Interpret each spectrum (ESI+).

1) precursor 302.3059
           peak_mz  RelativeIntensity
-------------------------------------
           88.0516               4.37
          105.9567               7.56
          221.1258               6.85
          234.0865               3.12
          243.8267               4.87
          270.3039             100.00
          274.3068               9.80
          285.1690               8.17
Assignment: The ion is C18H40NO2+. Some main peaks are unassigned, so the spectrum may be mixed. Retention 8.8 min.

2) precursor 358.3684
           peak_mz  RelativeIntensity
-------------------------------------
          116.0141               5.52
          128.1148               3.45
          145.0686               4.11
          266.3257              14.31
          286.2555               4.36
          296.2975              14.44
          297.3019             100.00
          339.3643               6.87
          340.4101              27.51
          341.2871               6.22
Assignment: The ion is C22H48NO2+. Retention 8.8 min.

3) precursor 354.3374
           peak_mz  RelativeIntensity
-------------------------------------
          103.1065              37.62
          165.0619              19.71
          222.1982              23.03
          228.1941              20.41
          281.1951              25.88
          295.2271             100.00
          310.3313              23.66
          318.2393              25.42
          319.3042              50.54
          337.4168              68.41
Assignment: Tentative composition C22H44NO2+. A better scan would help confirm this. Some main peaks are unassigned, so the spectrum may be mixed. Retention 8.8 min.

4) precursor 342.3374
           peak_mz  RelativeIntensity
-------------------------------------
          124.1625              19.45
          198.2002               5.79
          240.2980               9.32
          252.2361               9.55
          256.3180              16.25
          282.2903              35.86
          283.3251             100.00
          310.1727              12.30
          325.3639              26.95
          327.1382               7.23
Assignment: Tentative composition C21H44NO2+. Retention 8.9 min.

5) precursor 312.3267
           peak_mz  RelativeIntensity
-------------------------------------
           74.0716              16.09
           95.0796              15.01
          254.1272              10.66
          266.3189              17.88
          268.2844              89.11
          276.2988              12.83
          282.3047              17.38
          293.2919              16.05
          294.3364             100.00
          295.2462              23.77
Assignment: The ion is C20H42NO+. A better scan would help confirm this. Some main peaks are unassigned, so the spectrum may be mixed. Retention 8.9 min.

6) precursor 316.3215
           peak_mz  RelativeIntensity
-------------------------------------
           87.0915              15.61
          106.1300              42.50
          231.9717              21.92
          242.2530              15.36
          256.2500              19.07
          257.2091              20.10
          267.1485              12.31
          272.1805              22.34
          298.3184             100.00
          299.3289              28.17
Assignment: Tentative composition C19H42NO2+. Some main peaks are unassigned, so the spectrum may be mixed. Retention 8.9 min.

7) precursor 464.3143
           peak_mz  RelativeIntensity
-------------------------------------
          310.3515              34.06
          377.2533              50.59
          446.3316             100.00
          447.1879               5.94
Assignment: The ion is C23H47NO6P+. A better scan would help confirm this. Some main peaks are unassigned, so the spectrum may be mixed. Retention 8.9 min.

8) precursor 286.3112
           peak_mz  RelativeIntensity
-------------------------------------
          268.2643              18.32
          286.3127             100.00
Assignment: Tentative composition C18H40NO+. A better scan would help confirm this. Retention 9.0 min.

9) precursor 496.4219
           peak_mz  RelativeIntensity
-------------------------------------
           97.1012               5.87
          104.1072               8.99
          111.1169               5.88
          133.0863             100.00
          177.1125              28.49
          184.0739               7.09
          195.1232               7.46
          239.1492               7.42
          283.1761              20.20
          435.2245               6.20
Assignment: Tentatively 3,6,9,12,15,18-Hexaoxadotriacontan-1-ol, CCCCCCCCCCCCCCOCCOCCOCCOCCOCCOCCO or a related isomer (C26H54O7, [M+NH4]+). Class: Organooxygen compounds. Estimated probability 0.50. Retention 9.1 min.
Ranked candidates for C26H54O7 [M+NH4]+: 41% 3,6,9,12,15,18-Hexaoxadotriacontan-1-ol, CCCCCCCCCCCCCCOCCOCCOCCOCCOCCOCCO; 7% CCCCCCCCCCCCC(C)OCCOCCOCCOCCOCCOCCO (in silico); 52% not listed
Peak formulas, by exact mass: 283.1761 C12H27O7+; 239.1492 C10H23O6+; 195.1232 C8H19O5+; 111.1169 C8H15+; 97.1012 C7H13+

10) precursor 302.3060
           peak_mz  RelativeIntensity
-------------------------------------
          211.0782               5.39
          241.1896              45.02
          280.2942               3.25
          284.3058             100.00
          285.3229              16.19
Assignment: The ion is C18H40NO2+. Some main peaks are unassigned, so the spectrum may be mixed. Retention 9.1 min.

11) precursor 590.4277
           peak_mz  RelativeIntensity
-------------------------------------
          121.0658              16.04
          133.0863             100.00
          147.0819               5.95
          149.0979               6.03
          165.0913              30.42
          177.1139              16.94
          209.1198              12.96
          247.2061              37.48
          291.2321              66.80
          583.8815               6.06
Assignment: Tentatively CCCCCCCCCc1ccc(OCCOCCOCCOCCOCCOCCOCCOCCO)cc1 or a related isomer (C31H56O9, [M+NH4]+). Estimated probability 0.52. Retention 9.1 min.
Ranked candidates for C31H56O9 [M+NH4]+: 34% CCCCCCCCCc1ccc(OCCOCCOCCOCCOCCOCCOCCOCCO)cc1; 4% CCC(C)CCC(CC)c1ccc(OCCOCCOCCOCCOCCOCCOCCOCCO)cc1; 4% CCCCCCC(C)(C)c1ccc(OCCOCCOCCOCCOCCOCCOCCOCCO)cc1; 3% CCCCC(CCCC)c1ccc(OCCOCCOCCOCCOCCOCCOCCOCCO)cc1; 55% not listed
Peak formulas, by exact mass: 291.2321 C19H31O2+; 247.2061 C17H27O+; 209.1198 C15H15N+•; 165.0913 C10H13O2+; 121.0658 C8H9O+

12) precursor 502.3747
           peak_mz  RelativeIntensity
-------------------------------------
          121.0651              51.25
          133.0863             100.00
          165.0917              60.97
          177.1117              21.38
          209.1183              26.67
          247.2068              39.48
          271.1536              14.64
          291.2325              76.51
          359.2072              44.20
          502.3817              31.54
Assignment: Tentatively CCCCCCCCCc1ccc(OCCOCCOCCOCCOCCOCCO)cc1 or a related isomer (C27H48O7, [M+NH4]+). Class: Benzene and substituted derivatives. Estimated probability 0.51. Retention 9.1 min.
Ranked candidates for C27H48O7 [M+NH4]+: 37% CCCCCCCCCc1ccc(OCCOCCOCCOCCOCCOCCO)cc1; 29% CCCCCCC(C)(C)c1ccc(OCCOCCOCCOCCOCCOCCO)cc1; 4% CCC(C)CCC(CC)c1ccc(OCCOCCOCCOCCOCCOCCO)cc1; 30% not listed
Peak formulas, by exact mass: 359.2072 C18H31O7+; 271.1536 C14H23O5+; 247.2068 C17H27O+; 209.1183 C12H17O3+; 165.0917 C10H13O2+; 121.0651 C8H9O+

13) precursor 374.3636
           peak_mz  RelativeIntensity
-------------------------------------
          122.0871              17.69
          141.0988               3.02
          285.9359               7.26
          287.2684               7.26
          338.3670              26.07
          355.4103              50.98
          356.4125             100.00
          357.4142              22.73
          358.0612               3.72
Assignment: Tentative composition C22H48NO3+. This ion alone may not settle the call. Some main peaks are unassigned, so the spectrum may be mixed. Retention 9.1 min.

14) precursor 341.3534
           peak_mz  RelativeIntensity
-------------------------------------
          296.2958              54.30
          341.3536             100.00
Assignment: [M+H]+ of C21H44N2O; probably N-[3-(dimethylamino)propyl]hexadecanamide, CCCCCCCCCCCCCCCC(=O)NCCCN(C)C or a near isomer. Class: Fatty Acyls. Estimated probability 0.70. Retention 9.1 min.
Ranked candidates for C21H44N2O [M+H]+: 70% N-[3-(dimethylamino)propyl]hexadecanamide, CCCCCCCCCCCCCCCC(=O)NCCCN(C)C; 30% not listed
Peak formulas, by exact mass: 341.3536 C21H45N2O+ precursor; 296.2958 C19H38NO+ (loss of C2H7N)

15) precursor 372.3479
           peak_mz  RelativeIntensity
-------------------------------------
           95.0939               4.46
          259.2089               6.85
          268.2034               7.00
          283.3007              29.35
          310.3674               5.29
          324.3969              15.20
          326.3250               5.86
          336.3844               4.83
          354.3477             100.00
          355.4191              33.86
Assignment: Tentative composition C22H46NO3+. Some main peaks are unassigned, so the spectrum may be mixed. Retention 9.2 min.

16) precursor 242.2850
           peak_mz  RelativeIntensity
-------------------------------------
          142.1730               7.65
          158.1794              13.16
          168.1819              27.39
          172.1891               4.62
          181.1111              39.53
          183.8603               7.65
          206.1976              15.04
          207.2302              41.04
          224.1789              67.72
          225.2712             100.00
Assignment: Tentative composition C16H36N+. Some main peaks are unassigned, so the spectrum may be mixed. Retention 9.2 min.

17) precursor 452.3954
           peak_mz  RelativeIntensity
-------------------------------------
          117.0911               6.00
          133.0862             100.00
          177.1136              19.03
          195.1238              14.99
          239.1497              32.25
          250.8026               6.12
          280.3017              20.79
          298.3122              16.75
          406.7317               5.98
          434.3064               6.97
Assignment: Tentatively CCCCCCCCCCCCCCOCCOCCOCCOCCOCCO or a related isomer (C24H50O6, [M+NH4]+). Class: Organooxygen compounds. Estimated probability 0.69. Retention 9.3 min.
Ranked candidates for C24H50O6 [M+NH4]+: 69% CCCCCCCCCCCCCCOCCOCCOCCOCCOCCO; 31% not listed
Peak formulas, by exact mass: 239.1497 C10H23O6+; 195.1238 C8H19O5+; 117.0911 C6H13O2+

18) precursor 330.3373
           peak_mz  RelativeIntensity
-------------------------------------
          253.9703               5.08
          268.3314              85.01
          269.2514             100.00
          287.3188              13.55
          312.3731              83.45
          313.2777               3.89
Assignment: Tentative composition C20H44NO2+. Some main peaks are unassigned, so the spectrum may be mixed. Retention 9.3 min.

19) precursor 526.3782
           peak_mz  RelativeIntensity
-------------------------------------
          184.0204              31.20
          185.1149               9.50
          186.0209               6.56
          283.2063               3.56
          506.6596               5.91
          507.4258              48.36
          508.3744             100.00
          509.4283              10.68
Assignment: The ion is C26H55NO7P+. What was isolated is the M+2 isotope of that ion. Retention 9.4 min.

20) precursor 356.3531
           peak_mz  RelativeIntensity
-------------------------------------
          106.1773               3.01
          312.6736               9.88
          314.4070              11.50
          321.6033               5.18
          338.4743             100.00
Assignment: The ion is C22H46NO2+. Some main peaks are unassigned, so the spectrum may be mixed. Retention 9.4 min.

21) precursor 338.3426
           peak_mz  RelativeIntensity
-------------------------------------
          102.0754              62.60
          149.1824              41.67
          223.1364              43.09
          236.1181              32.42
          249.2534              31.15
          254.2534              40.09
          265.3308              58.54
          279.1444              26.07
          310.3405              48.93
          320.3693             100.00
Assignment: Tentative composition C22H44NO+. A better scan would help confirm this. Some main peaks are unassigned, so the spectrum may be mixed. Retention 9.4 min.

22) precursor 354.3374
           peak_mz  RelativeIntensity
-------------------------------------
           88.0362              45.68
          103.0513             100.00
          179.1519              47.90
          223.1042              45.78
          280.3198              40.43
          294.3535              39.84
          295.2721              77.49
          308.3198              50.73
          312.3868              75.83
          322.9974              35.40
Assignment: Tentative composition C22H44NO2+. Some main peaks are unassigned, so the spectrum may be mixed. Retention 9.5 min.

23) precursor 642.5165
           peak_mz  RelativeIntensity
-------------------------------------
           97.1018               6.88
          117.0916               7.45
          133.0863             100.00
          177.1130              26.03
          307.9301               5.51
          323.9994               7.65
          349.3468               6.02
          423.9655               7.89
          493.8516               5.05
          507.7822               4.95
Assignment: Ion C33H72NO10+, likely [M+NH4]+ of C33H68O10; structure open. A better scan would help confirm this. Estimated probability 0.73. Retention 9.5 min.
Ranked candidates for C33H68O10 [M+NH4]+: 35% CCCCCCCCCCCCCCCOCCOCCOCCOCCOCCOCCOCCOCCOCCO; 65% not listed
Peak formulas, by exact mass: 349.3468 C24H45O+; 177.1130 C8H17O4+; 133.0863 C6H13O3+; 117.0916 C6H13O2+; 97.1018 C7H13+

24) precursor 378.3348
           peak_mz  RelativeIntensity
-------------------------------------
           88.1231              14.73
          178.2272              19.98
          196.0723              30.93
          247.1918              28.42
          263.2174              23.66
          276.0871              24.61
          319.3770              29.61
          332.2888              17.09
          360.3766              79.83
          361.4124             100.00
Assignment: Tentative composition C22H45NNaO2+. This ion alone may not settle the call. Some main peaks are unassigned, so the spectrum may be mixed. Retention 9.5 min.

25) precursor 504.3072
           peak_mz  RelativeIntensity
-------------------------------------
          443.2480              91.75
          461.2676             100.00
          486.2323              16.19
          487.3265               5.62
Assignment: Tentatively the lipid LPE 18:0 (C23H48NO7P, [M+Na]+). Some main peaks are unassigned, so the spectrum may be mixed. Retention 9.6 min.

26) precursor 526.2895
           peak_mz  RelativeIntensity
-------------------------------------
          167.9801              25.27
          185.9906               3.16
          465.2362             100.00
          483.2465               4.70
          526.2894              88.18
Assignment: Formula candidates: C27H41N3NaO6+ (100% of fragment height). Retention 9.6 min.

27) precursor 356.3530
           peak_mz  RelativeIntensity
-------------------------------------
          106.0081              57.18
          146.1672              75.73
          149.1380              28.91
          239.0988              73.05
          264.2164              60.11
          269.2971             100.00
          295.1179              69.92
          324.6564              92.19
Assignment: The ion is C22H46NO2+. Some main peaks are unassigned, so the spectrum may be mixed. Retention 9.7 min.

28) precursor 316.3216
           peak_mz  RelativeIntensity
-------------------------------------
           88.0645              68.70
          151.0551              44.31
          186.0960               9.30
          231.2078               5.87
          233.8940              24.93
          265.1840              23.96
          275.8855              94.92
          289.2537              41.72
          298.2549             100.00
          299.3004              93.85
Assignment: The ion is C19H42NO2+. Some main peaks are unassigned, so the spectrum may be mixed. Retention 9.7 min.

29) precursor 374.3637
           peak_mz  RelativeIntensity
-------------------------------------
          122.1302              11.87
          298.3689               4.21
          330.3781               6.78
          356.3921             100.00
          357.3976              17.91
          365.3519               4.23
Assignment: Tentative composition C22H48NO3+. This ion alone may not settle the call. Some main peaks are unassigned, so the spectrum may be mixed. Retention 9.8 min.

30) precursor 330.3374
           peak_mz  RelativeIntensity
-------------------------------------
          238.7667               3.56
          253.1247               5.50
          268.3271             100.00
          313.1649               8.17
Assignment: The ion is C20H44NO2+. Some main peaks are unassigned, so the spectrum may be mixed. Retention 9.8 min.

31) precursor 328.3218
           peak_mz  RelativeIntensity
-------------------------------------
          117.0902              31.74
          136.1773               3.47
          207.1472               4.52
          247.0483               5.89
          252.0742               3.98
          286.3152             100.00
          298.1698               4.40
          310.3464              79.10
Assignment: The ion is C20H42NO2+. Some main peaks are unassigned, so the spectrum may be mixed. Retention 9.8 min.

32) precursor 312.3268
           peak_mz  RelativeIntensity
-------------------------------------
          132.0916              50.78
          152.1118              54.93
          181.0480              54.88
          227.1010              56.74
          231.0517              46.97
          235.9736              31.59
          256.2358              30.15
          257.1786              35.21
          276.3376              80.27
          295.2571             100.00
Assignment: Tentative composition C20H42NO+. A better scan would help confirm this. Some main peaks are unassigned, so the spectrum may be mixed. Retention 9.9 min.

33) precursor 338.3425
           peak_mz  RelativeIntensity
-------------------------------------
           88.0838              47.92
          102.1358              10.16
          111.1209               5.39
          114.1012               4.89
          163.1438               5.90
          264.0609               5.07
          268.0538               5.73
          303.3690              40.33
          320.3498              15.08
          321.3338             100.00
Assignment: Tentative composition C22H44NO+. A better scan would help confirm this. Some main peaks are unassigned, so the spectrum may be mixed. Retention 9.9 min.

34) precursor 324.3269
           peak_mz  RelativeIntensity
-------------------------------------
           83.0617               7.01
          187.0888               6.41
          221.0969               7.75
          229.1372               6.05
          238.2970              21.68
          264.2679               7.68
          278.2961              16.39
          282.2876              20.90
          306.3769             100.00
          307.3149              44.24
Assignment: Tentative composition C21H42NO+. A better scan would help confirm this. Some main peaks are unassigned, so the spectrum may be mixed. Retention 9.9 min.

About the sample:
Organism or sample type: Homo sapiens
Mass spectrometer: LTQ Orbitrap Velos
Sample: time: 48 h; treatment: viral protein orf8 plasmid; material: cells; strain: HEK293T
Title: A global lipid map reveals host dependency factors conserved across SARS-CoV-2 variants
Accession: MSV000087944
